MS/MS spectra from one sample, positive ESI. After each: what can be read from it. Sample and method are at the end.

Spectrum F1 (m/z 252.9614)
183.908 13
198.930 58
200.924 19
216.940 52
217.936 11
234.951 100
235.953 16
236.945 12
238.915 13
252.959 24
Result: Mass differences fit H2O to 234.951, 2 H2O to 216.940, 3 H2O to 198.930. tR 41 s.

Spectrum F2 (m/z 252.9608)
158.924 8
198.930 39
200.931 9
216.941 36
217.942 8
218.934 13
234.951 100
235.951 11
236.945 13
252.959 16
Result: Reads as inorganic or metal-containing ion. Estimated probability 0.80. tR 80 s.

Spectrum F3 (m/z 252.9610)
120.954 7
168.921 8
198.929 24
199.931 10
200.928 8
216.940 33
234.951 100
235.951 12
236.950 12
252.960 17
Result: Reads as inorganic or metal-containing ion. A better scan would help confirm this. Estimated probability 0.78. tR 100 s.

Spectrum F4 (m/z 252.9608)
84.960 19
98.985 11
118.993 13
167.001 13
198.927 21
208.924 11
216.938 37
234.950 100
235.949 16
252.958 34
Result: Mass differences fit H2O to 234.950. Formula candidates: C7H7Cl2N2O2S+ 0.09. tR 168 s.

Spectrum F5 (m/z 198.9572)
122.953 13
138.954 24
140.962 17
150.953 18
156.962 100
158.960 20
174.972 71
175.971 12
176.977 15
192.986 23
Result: Mass differences fit CH4S to 150.953. tR 308 s.

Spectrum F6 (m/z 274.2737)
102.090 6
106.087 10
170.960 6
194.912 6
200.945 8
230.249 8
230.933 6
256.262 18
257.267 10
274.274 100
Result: Mass differences fit H2O to 256.262. Fragments: 256.262 C16H34NO+, 230.249 C14H32NO+, 106.087 C4H12NO2+. Ion formula probably C16H36NO2+. tR 313 s.

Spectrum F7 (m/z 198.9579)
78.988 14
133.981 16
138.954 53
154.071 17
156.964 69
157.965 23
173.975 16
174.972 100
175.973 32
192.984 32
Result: Not annotated. tR 351 s.

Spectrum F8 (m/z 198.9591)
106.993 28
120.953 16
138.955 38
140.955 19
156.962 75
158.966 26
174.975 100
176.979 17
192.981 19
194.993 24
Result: No confident match or formula. tR 181 s.

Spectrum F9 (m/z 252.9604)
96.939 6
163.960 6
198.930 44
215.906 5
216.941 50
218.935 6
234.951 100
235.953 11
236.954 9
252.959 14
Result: Reads as inorganic or metal-containing ion. Estimated probability 0.80. tR 73 s.

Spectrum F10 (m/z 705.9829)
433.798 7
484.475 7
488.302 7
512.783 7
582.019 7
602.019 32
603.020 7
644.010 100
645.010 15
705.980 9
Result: Unknown. tR 80 s.

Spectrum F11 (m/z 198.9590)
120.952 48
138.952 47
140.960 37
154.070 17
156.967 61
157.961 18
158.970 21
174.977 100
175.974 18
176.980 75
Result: Unknown. tR 90 s.

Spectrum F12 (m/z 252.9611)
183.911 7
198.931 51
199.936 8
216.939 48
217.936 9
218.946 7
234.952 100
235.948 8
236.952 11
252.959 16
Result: Reads as inorganic or metal-containing ion. A better scan would help confirm this. Estimated probability 0.78. tR 55 s.

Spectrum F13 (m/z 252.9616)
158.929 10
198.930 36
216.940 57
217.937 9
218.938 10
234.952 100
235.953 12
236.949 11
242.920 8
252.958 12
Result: Reads as inorganic or metal-containing ion. A better scan would help confirm this. Estimated probability 0.78. tR 121 s.

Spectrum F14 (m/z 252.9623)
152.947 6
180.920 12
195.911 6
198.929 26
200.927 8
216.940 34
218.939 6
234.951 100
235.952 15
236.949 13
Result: Reads as inorganic or metal-containing ion. Estimated probability 0.80. tR 125 s.

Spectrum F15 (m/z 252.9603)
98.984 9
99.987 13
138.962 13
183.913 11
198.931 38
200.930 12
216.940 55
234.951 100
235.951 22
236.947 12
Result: Reads as inorganic or metal-containing ion. A better scan would help confirm this. Estimated probability 0.77. tR 140 s.

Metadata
Source: Homo sapiens
Mass spectrometer: maXis
Preparation in this study: Breast milk extracted with different solvents; C18 reversed-phase UHPLC, Bruker maXis Impact, positive mode LC-MS/MS.
Sample metadata: method: C18 RP-UHPLC, positive mode, maXis Impact; material: breast milk
Data set: Breast Milk metabolomics - Solvent Screen
Accession: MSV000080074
